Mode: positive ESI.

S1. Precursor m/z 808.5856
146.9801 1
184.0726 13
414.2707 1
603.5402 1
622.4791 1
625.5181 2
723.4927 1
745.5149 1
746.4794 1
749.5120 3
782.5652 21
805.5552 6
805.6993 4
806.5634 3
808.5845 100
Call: Neutral losses: C3H9N to 749.5120. Probably PC 36:2, C44H84NO8P, as [M+Na]+. Confidence 0.72. Eluted at 581 s.

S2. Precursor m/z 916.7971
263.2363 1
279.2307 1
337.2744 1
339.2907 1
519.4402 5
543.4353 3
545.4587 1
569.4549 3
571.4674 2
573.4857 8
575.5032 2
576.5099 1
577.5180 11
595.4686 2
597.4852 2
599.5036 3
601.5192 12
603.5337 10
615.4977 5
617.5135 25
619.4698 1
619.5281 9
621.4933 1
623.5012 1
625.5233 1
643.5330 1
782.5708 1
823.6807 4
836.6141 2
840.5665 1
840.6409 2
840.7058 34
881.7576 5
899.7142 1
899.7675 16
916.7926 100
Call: Neutral losses: NH3 to 899.7675, H2O + NH3 to 881.7576. Ion formula C57H106NO7+; adduct and structure open. Confidence 0.91. Eluted at 581 s.

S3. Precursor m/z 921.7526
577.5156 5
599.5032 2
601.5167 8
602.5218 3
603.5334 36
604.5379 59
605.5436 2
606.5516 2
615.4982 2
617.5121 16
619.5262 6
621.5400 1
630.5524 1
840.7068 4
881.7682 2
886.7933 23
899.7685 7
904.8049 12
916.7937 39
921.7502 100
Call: Ion formula probably C57H102NaO7+. Eluted at 581 s.

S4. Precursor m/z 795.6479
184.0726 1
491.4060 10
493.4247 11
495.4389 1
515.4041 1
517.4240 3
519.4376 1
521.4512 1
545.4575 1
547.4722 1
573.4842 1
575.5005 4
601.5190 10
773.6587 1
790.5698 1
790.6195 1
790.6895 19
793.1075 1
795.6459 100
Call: Ion formula probably C49H88NaO6+. Confidence 0.53. Eluted at 582 s.

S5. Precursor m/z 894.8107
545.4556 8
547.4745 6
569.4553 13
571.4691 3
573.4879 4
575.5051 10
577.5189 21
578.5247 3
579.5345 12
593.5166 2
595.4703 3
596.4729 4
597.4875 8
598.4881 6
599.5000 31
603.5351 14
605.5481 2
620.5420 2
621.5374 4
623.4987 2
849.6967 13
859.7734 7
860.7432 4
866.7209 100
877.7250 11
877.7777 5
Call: Ion formula probably C55H108NO7+. Eluted at 583 s.

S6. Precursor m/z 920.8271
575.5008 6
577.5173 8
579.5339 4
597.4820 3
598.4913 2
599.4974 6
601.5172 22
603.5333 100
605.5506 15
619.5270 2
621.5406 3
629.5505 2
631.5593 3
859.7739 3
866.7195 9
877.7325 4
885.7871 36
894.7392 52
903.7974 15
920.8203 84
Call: Neutral losses: NH3 to 903.7974, H2O + NH3 to 885.7871. Formula: undetermined. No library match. Eluted at 583 s.

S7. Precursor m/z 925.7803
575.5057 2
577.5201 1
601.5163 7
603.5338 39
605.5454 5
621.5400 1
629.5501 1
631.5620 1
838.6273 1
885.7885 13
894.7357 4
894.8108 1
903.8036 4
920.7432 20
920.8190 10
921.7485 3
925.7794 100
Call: Ion formula probably C57H106NaO7+. Eluted at 583 s.

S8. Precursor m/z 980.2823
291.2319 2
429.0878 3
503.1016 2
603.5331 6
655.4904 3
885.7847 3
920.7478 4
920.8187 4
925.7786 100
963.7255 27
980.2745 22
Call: Likely siloxane background ion. This scan alone may not settle the call. Confidence 0.90. Eluted at 584 s.

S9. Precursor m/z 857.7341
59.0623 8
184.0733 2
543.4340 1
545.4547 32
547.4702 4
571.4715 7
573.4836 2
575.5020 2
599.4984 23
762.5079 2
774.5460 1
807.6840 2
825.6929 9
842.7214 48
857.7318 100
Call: Ion formula C53H97N2O6+; adduct and structure open. This ion alone may not settle the call. Eluted at 585 s.

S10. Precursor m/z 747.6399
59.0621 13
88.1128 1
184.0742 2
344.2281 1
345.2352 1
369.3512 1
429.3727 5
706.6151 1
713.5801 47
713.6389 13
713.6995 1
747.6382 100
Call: Ion formula C49H83N2O3+; adduct and structure open. This ion alone may not settle the call. Eluted at 590 s.

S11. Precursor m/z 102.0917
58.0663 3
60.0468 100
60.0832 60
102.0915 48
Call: Ion formula probably C5H12NO+. Eluted at 592 s.

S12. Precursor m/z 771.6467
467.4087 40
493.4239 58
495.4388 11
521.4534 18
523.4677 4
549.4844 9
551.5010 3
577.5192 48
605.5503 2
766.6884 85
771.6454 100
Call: Ion formula C47H88NaO6+; adduct and structure open. Likely class: Glycerolipids. This ion alone may not settle the call. Confidence 0.98. Eluted at 593 s.

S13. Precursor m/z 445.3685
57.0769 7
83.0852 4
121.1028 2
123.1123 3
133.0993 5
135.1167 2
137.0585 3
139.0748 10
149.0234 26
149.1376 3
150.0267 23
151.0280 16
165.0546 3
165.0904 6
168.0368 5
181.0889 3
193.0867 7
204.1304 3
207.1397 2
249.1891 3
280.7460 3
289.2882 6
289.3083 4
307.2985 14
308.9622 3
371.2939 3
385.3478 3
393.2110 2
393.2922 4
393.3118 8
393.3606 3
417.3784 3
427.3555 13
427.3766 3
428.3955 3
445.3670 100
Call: Neutral losses: C2H4O2 to 385.3478. Main product ions: 427.3555 C29H47O2+, 307.2985 C21H39O+, 193.0867 C11H13O3+, 165.0904 C10H13O2+, 149.0234 C8H5O3+, 139.0748 C8H11O2+. Ion formula probably C29H49O3+. Eluted at 595 s.

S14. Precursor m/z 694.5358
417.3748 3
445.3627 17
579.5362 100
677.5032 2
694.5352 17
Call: Ion formula C37H77NO8P+; adduct and structure open. Eluted at 595 s.

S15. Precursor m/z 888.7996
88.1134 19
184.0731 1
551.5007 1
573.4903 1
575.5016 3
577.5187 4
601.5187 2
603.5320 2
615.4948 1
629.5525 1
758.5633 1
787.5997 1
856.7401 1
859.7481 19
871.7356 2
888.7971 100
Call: Ion formula C56H106NO6+; adduct and structure open. Eluted at 598 s.

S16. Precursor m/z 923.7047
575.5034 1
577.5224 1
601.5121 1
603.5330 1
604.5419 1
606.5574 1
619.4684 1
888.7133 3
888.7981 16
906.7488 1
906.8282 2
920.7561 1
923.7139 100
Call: Ion formula probably C59H96NaO6+. This scan alone may not settle the call. Eluted at 598 s.

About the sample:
Organism or sample type: Mus musculus
Time: 10 months
Treatment: maternal Mediterranean high-fat diet, no BPA
Material: plasma
Dataset: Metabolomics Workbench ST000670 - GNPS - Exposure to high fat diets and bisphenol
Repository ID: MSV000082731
